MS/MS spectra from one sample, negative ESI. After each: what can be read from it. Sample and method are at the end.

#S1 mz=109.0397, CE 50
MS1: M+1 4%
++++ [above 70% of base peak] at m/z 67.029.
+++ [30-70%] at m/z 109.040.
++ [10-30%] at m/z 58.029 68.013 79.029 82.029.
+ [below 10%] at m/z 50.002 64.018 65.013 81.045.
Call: Tentative composition C5H5N2O-. This spectrum alone may not be enough to confirm it. Elutes at 0.1 min.
Peaks:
- 50.002 C3N-
- 64.018 C4H2N-
- 65.013 C3HN2-
- 67.029 C3H3N2-
- 68.013 C3H2NO-
- 79.029 C4H3N2-
- 81.045 C4H5N2-
- 82.029 C4H4NO-
- 109.040 C5H5N2O- precursor

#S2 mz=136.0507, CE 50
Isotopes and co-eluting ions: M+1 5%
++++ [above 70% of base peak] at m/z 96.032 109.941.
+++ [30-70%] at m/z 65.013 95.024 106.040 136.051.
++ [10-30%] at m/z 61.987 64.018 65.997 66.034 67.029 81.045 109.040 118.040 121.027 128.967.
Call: Tentative composition C6H6N3O-. This spectrum alone may not be enough to confirm it. Elutes at 0.1 min.
Peaks:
- 64.018 C4H2N-
- 65.013 C3HN2-
- 65.997 C3NO-
- 66.034 C4H4N-
- 67.029 C3H3N2-
- 81.045 C4H5N2-
- 95.024 C4H3N2O-
- 96.032 C4H4N2O-•
- 106.040 C5H4N3-
- 109.040 C5H5N2O-
- 118.040 C6H4N3-
- 121.027 C5H3N3O-•
- 136.051 C6H6N3O- precursor

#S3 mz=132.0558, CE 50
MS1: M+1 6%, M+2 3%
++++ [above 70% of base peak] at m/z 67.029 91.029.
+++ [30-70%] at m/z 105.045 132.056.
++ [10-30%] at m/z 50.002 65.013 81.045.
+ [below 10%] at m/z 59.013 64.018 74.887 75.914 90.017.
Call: Tentative composition C7H6N3-. This spectrum alone may not be enough to confirm it. Elutes at 0.1 min.
Peaks:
- 50.002 C3N-
- 64.018 C4H2N-
- 65.013 C3HN2-
- 67.029 C3H3N2-
- 91.029 C5H3N2-
- 105.045 C6H5N2-
- 132.056 C7H6N3- precursor

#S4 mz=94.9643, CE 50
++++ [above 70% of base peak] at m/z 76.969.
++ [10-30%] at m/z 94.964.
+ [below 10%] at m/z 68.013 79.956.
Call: Reads as inorganic or metal-containing ion. A better scan would help confirm this. The spectrum may be mixed. Elutes at 0.1 min.

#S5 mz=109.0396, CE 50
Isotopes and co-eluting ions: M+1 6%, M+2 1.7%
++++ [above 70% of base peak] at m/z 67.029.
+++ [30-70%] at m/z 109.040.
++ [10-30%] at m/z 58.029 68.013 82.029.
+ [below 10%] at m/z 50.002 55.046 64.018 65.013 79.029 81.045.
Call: Tentative composition C5H5N2O-. This spectrum alone may not be enough to confirm it. Elutes at 0.4 min.
Peaks:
- 50.002 C3N-
- 64.018 C4H2N-
- 65.013 C3HN2-
- 67.029 C3H3N2-
- 68.013 C3H2NO-
- 81.045 C4H5N2-
- 82.029 C4H4NO-
- 109.040 C5H5N2O- precursor

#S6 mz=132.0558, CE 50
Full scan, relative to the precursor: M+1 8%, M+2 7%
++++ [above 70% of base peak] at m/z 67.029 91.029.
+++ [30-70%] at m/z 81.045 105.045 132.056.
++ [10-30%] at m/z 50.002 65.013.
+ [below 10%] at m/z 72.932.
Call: Tentative composition C7H6N3-. This spectrum alone may not be enough to confirm it. Elutes at 0.5 min.
Peaks:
- 50.002 C3N-
- 65.013 C3HN2-
- 67.029 C3H3N2-
- 91.029 C5H3N2-
- 105.045 C6H5N2-
- 132.056 C7H6N3- precursor

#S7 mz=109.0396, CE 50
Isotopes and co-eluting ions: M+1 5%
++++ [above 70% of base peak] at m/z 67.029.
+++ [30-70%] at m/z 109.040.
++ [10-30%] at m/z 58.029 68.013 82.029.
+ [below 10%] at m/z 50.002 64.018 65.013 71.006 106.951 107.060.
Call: Tentative composition C5H5N2O-. This spectrum alone may not be enough to confirm it. Elutes at 0.8 min.
Peaks:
- 50.002 C3N-
- 65.013 C3HN2-
- 67.029 C3H3N2-
- 68.013 C3H2NO-
- 82.029 C4H4NO-
- 109.040 C5H5N2O- precursor

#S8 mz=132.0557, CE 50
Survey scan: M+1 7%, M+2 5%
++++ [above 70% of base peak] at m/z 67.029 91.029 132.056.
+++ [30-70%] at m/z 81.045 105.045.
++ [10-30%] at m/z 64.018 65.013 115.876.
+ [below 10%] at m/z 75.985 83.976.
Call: Tentative composition C7H6N3-. This spectrum alone may not be enough to confirm it. Elutes at 0.8 min.
Peaks:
- 64.018 C4H2N-
- 65.013 C3HN2-
- 67.029 C3H3N2-
- 91.029 C5H3N2-
- 105.045 C6H5N2-
- 132.056 C7H6N3- precursor

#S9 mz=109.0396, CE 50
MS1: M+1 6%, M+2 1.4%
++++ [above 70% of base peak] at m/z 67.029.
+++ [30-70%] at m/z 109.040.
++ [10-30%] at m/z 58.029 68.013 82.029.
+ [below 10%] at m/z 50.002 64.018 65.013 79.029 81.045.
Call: Tentative composition C5H5N2O-. This spectrum alone may not be enough to confirm it. Elutes at 1.1 min.
Peaks:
- 50.002 C3N-
- 67.029 C3H3N2-
- 68.013 C3H2NO-
- 82.029 C4H4NO-
- 109.040 C5H5N2O- precursor

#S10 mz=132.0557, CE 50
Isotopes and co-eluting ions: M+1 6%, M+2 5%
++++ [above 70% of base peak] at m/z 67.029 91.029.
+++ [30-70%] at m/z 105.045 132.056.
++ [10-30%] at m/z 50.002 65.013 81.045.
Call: Tentative composition C7H6N3-. This spectrum alone may not be enough to confirm it. Elutes at 1.2 min.
Peaks:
- 50.002 C3N-
- 65.013 C3HN2-
- 67.029 C3H3N2-
- 91.029 C5H3N2-
- 105.045 C6H5N2-
- 132.056 C7H6N3- precursor

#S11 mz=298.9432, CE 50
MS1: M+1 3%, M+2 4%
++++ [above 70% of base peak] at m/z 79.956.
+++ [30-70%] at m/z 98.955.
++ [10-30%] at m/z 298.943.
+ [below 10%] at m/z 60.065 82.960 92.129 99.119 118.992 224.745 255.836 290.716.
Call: Reads as inorganic or metal-containing ion. Elutes at 1.2 min.

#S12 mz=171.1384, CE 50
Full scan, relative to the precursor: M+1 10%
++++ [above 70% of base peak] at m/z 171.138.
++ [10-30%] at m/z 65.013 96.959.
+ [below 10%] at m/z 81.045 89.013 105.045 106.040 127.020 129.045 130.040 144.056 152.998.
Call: Composition C10H19O2-; not identified further. Elutes at 1.3 min.

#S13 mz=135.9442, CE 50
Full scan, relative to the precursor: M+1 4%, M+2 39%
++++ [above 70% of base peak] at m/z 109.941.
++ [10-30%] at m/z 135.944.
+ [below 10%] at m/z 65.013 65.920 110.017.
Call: Reads as inorganic or metal-containing ion. Elutes at 1.3 min.

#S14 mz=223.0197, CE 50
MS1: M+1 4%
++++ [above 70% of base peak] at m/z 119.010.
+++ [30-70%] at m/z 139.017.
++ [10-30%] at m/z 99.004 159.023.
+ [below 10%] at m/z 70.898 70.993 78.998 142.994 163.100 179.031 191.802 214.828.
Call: C6H5F6O2-; most likely C6H6F6O2 as [M-H]-. No structure assigned. Elutes at 1.4 min.
Peaks:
- 70.993 C3FO-
- 99.004 C5HF2-
- 119.010 C5H2F3-
- 139.017 C5H3F4-
- 159.023 C5H4F5-

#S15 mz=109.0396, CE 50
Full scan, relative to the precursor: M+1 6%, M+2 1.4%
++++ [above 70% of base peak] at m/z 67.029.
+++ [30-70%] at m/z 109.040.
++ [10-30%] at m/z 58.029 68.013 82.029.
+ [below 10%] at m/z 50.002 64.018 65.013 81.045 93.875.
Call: C5H5N2O-; most likely C5H6N2O as [M-H]-. No structure assigned. A better scan would help confirm this. Elutes at 1.4 min.
Structure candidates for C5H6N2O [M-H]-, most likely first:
- N-[(Z)-2-cyanoethenyl]acetamide, CC(=O)NC=CC#N 45%
- N-(1-cyanoethenyl)acetamide, C=C(C#N)NC(C)=O 11%
- 1-Acetylimidazole, CC(=O)n1ccnc1 3%
- other 41%
Peaks:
- 50.002 C3N-
- 64.018 C4H2N-
- 65.013 C3HN2-
- 67.029 C3H3N2-
- 68.013 C3H2NO-
- 82.029 C4H4NO-
- 109.040 C5H5N2O- precursor

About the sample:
Acquired on: Q Exactive
Preparation in this study: Particulate cells on PVDF filters extracted by mechanical and chemical disruption; pHILIC column (ZIC-pHILIC), ammonium carbonate gradient, Q Exactive HF Orbitrap, polarity switching, 60-900 m/z, resolution 60,000.
Sample: run type: pooled QC; method: data-dependent acquisition, negative mode, collision energy 50; material: Marine particulate matter; chromatography: HILIC; SeQuant ZIC- pHILIC (150 x 2.1mm,5um)
Project: Homarine catabolism: Isotope-tracing metabolomics experiments for cruise TN397
Repository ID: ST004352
